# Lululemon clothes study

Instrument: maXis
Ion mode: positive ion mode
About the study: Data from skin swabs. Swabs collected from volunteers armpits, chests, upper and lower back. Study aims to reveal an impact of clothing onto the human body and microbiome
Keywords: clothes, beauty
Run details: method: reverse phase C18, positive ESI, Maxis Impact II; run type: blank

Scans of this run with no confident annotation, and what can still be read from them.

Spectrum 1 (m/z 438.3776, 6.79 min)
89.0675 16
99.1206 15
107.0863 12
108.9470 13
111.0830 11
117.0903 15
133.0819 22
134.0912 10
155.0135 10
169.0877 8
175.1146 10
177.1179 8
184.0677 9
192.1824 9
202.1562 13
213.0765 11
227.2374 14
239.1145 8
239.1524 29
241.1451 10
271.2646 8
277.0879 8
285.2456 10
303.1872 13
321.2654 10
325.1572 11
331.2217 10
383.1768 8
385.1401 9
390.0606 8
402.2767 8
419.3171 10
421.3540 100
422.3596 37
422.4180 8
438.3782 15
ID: Ion formula C23H52NO6+; adduct and structure open. This ion alone may not settle the call.

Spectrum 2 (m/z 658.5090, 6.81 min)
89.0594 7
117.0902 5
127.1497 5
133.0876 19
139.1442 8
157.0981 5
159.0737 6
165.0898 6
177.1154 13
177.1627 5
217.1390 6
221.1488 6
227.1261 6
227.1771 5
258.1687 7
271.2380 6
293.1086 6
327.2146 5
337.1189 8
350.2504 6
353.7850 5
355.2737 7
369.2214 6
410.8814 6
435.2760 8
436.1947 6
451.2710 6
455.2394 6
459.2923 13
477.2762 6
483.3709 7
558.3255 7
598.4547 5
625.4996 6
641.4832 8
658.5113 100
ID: Best ion formula, uncertain: C33H72NO11+. A better scan would help confirm this.

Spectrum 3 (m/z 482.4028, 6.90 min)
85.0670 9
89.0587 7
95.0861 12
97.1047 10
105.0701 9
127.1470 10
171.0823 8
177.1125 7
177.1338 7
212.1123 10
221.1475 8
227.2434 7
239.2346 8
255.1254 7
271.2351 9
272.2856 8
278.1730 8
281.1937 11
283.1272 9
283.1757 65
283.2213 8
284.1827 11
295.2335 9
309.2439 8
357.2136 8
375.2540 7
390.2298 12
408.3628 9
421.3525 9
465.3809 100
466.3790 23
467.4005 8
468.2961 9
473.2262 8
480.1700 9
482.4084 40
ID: Best ion formula, uncertain: C25H56NO7+. Likely class: Organooxygen compounds. A better scan would help confirm this.
Peak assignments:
- 95.0861 C7H11+
- 105.0701 C8H9+
- 127.1470 C9H19+
- 212.1123 C7H18NO6+
- 239.2346 C16H31O+
- 281.1937 C13H29O6+
- 283.1757 C12H27O7+
- 421.3525 C23H49O6+ (loss of C2H7NO)
- 465.3809 C25H53O7+ (loss of NH3)
- 466.3790 C24H52NO7+ (loss of CH4)
- 482.4084 precursor

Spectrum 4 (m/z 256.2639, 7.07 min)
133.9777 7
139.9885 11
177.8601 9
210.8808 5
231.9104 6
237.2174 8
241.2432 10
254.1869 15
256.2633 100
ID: Best ion formula, uncertain: C16H34NO+. A better scan would help confirm this.

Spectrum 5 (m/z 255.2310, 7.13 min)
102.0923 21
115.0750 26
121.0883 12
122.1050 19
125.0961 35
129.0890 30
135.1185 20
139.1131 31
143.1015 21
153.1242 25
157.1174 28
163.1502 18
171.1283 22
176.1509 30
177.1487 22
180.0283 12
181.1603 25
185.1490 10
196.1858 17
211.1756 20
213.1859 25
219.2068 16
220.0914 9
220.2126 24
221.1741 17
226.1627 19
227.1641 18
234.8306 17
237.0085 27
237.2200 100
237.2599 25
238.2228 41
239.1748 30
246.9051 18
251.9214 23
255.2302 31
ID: Ion formula C16H31O2+; adduct and structure open. Some main peaks are unassigned, so the spectrum may be mixed.

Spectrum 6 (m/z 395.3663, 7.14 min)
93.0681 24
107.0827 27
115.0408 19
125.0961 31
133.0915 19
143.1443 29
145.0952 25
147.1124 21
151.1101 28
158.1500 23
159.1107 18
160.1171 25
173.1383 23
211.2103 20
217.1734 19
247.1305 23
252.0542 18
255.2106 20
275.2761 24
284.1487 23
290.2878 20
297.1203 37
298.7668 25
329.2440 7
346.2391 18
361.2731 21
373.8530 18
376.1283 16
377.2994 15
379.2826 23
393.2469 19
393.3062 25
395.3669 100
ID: Best ion formula, uncertain: C29H47+. A better scan would help confirm this. Some main peaks are unassigned, so the spectrum may be mixed.

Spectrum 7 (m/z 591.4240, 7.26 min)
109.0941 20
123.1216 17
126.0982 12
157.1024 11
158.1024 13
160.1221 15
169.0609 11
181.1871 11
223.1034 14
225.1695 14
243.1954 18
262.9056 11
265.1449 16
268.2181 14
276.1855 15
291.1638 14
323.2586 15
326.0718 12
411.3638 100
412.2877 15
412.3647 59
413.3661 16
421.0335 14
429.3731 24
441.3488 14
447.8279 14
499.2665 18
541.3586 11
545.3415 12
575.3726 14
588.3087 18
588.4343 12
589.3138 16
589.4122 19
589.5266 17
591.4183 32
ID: Best ion formula, uncertain: C35H59O7+.

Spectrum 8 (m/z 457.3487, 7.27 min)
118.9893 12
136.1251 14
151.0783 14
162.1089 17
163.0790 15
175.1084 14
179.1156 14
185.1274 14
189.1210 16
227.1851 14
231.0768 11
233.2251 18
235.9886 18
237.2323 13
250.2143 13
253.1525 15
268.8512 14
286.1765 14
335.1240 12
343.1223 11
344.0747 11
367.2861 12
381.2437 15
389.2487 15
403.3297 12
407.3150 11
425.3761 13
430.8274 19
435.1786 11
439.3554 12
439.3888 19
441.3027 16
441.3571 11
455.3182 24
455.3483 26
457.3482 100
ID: Best ion formula, uncertain: C24H50NaO6+. This ion alone may not settle the call. Some main peaks are unassigned, so the spectrum may be mixed.

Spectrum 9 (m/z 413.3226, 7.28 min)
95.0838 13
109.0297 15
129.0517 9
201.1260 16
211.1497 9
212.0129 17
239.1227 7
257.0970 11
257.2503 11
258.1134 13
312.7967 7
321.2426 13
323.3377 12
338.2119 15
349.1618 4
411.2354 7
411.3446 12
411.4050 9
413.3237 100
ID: Best ion formula, uncertain: C22H46NaO5+. This ion alone may not settle the call.

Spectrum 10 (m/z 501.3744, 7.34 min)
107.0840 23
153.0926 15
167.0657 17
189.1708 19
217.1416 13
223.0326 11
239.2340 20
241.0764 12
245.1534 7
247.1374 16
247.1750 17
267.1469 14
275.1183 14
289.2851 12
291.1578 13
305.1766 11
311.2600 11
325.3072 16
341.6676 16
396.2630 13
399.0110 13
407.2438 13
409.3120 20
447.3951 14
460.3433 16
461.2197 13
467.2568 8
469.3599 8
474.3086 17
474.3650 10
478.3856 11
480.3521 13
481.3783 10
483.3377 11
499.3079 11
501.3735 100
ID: Best ion formula, uncertain: C26H54NaO7+. This ion alone may not settle the call. Some main peaks are unassigned, so the spectrum may be mixed.

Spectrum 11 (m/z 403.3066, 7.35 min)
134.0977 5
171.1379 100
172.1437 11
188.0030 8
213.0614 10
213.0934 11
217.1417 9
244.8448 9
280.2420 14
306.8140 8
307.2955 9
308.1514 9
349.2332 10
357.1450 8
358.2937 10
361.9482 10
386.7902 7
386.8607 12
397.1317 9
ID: [M+H]+ of C22H42O6; a weak lead is Triethylene glycol bis(2-ethylhexanoate), CCCCC(CC)C(=O)OCCOCCOCCOC(=O)C(CC)CCCC or something close to it.
Peak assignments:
- 171.1379 C10H19O2+
- 217.1417 C11H21O4+
Ranked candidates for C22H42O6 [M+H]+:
- Triethylene glycol bis(2-ethylhexanoate), CCCCC(CC)C(=O)OCCOCCOCCOC(=O)C(CC)CCCC, p=0.18
- none of these, p=0.82

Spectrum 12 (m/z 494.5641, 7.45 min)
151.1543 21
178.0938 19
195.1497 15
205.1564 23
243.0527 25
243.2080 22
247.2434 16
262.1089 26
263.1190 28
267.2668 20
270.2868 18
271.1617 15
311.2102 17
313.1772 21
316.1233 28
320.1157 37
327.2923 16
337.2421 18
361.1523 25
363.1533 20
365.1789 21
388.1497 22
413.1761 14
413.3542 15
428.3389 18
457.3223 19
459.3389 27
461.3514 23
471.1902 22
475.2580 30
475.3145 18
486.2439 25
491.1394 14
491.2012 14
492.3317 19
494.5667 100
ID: Best ion formula, uncertain: C34H72N+. A better scan would help confirm this. Some main peaks are unassigned, so the spectrum may be mixed.

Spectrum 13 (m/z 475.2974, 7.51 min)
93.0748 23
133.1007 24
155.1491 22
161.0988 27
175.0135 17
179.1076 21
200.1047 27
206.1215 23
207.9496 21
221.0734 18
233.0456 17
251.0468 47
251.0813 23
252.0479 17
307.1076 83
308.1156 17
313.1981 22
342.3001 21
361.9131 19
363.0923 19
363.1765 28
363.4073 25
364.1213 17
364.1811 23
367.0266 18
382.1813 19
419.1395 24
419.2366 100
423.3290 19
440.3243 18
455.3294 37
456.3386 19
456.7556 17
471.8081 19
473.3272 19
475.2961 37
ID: Best ion formula, uncertain: C28H44O4P+. Some main peaks are unassigned, so the spectrum may be mixed.

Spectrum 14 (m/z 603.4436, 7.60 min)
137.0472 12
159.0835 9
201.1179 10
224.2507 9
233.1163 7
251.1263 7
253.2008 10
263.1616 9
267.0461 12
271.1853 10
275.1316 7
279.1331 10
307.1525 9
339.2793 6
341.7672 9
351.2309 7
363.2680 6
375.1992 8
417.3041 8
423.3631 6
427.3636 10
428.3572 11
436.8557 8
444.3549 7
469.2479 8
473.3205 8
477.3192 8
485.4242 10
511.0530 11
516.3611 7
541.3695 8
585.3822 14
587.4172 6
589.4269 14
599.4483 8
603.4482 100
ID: Best ion formula, uncertain: C31H64NaO9+. This ion alone may not settle the call.

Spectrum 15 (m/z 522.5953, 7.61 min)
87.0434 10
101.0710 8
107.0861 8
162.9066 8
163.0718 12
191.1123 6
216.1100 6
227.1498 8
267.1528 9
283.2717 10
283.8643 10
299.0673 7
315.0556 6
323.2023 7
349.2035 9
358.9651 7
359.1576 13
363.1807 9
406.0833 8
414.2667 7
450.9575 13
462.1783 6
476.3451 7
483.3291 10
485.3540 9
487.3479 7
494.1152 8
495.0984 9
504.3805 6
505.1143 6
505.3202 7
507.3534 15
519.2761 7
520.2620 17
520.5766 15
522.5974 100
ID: Best ion formula, uncertain: C36H76N+. A better scan would help confirm this.

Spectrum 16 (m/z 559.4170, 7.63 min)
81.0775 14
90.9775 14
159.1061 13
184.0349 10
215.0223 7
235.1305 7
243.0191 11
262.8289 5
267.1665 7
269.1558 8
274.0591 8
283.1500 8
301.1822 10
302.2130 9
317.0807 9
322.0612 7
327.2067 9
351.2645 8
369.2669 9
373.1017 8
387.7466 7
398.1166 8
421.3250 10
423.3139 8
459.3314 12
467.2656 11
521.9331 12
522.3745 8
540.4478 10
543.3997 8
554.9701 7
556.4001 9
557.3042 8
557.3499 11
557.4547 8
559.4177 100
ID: Ion formula C29H60NaO8+; adduct and structure open. This ion alone may not settle the call.
